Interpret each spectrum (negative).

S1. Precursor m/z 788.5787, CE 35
MZ=89.906|INT=0.06 MZ=104.917|INT=0.06 MZ=112.029|INT=0.06 MZ=169.194|INT=0.09[C12H25-]
MZ=281.247|INT=0.71[C18H33O2-] MZ=293.724|INT=0.10 MZ=374.407|INT=0.11 MZ=728.557|INT=1.00[C41H79NO7P- loss of C2H4O2]
What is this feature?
Tentative composition C43H83NO9P-. Eluted at 7.9 min.

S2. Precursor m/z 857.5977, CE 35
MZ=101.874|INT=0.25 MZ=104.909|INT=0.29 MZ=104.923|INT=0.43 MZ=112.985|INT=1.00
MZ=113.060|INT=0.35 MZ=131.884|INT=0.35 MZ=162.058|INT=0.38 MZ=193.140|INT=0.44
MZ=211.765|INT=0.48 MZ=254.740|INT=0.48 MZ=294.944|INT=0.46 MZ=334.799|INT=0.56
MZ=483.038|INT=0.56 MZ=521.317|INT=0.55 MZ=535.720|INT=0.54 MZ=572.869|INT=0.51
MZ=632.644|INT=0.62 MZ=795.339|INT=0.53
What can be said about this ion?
Tentative composition C44H87N2NaO10P-. This ion alone may not settle the call. Some main peaks are unassigned, so the spectrum may be mixed. Eluted at 7.9 min.

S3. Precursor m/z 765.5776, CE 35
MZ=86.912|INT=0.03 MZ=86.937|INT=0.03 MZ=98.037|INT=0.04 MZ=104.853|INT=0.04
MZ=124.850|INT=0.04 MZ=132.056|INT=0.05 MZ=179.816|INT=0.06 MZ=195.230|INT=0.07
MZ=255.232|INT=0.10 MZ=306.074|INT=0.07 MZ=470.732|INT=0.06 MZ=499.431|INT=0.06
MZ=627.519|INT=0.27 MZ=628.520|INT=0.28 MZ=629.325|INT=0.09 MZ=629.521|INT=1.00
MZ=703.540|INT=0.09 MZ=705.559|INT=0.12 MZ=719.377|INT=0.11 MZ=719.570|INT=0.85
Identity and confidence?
Precursor loses CH2O2 to 719.570, C2H4O2 to 705.559. Eluted at 8.1 min.

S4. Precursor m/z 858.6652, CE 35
MZ=125.096|INT=0.02 MZ=168.042|INT=0.12 MZ=169.046|INT=0.02 MZ=281.248|INT=0.03
MZ=478.733|INT=0.02 MZ=565.645|INT=0.02 MZ=776.549|INT=0.05 MZ=794.558|INT=0.19
MZ=796.642|INT=0.07 MZ=797.641|INT=0.12[C47H89O9- loss of CH3NO2] MZ=798.645|INT=1.00[C46H88NO9- loss of C2H4O2]
Best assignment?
Likely the lipid HexCer 40:1;O3 (C46H89NO9, [M+CH3COO]-). Eluted at 8.3 min.

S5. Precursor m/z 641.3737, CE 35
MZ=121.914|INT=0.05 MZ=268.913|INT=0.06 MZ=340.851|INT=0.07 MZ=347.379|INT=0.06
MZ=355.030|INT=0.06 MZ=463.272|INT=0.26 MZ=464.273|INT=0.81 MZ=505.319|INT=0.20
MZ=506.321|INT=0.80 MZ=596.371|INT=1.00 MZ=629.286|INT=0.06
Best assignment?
Candidate ion formulas, none certain: C37H53O9- 0.08. Eluted at 8.4 min.

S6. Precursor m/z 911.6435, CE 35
MZ=93.095|INT=0.15 MZ=99.897|INT=0.20 MZ=111.867|INT=0.21 MZ=112.985|INT=1.00[C2H2NaO4-]
MZ=119.994|INT=0.18[C2H2NO5-] MZ=133.903|INT=0.28 MZ=250.726|INT=0.32 MZ=397.951|INT=0.35
MZ=548.497|INT=0.30 MZ=783.635|INT=0.84
What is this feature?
Tentative composition C48H93N2NaO10P-. This ion alone may not settle the call. Eluted at 8.8 min.

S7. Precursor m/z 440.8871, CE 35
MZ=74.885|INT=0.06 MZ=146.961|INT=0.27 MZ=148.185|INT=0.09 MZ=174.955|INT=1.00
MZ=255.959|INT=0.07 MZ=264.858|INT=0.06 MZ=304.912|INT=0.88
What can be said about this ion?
Likely inorganic or metal-containing ion. This scan alone may not settle the call. Eluted at 8.9 min.

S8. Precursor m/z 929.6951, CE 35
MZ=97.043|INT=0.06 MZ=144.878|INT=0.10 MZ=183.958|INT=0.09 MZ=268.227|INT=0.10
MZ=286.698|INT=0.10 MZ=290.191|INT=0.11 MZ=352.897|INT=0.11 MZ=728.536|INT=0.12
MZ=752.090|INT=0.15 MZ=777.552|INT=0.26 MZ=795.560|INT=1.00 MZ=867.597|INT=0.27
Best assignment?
Tentative composition C49H99N2NaO10P-. This ion alone may not settle the call. Some main peaks are unassigned, so the spectrum may be mixed. Eluted at 9.9 min.

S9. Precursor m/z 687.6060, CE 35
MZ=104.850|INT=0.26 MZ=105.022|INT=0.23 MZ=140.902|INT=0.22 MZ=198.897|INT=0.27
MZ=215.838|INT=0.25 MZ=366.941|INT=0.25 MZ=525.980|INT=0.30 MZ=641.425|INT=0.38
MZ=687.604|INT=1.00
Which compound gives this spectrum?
Likely inorganic or metal-containing ion. Eluted at 10.5 min.

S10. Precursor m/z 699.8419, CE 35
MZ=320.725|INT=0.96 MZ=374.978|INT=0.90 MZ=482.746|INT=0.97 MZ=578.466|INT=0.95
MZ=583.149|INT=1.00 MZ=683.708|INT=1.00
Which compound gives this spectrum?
Likely inorganic or metal-containing ion. Eluted at 10.5 min.

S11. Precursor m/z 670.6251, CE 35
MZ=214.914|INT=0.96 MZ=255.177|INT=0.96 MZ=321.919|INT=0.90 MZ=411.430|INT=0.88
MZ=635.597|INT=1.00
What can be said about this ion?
Likely inorganic or metal-containing ion. Eluted at 10.9 min.

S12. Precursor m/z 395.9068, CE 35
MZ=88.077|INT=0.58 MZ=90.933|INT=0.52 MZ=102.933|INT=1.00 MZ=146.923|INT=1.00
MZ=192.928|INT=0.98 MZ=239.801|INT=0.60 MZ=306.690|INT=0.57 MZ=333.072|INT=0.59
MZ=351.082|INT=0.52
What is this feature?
Likely inorganic or metal-containing ion. Eluted at 12.6 min.

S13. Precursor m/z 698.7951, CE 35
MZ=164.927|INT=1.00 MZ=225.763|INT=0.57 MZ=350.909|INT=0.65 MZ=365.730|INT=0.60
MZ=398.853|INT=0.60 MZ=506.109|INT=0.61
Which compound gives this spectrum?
Likely inorganic or metal-containing ion. Eluted at 12.7 min.

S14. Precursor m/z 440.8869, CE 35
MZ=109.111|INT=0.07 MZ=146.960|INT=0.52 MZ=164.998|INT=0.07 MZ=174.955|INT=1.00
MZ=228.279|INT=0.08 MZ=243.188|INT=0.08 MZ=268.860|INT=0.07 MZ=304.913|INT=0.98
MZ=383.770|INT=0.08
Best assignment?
Likely inorganic or metal-containing ion. This scan alone may not settle the call. Eluted at 13.6 min.

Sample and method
Sample origin: Homo sapiens
Instrument: Obitrap ID-X Tribrid
Method: HILIC, negative ESI, metabolomics
Clinical group: deceased body donor
Material: tibial bone
Time: 2-10 days (fresh, pre-placement)
Decomposition stage: Fresh
Title: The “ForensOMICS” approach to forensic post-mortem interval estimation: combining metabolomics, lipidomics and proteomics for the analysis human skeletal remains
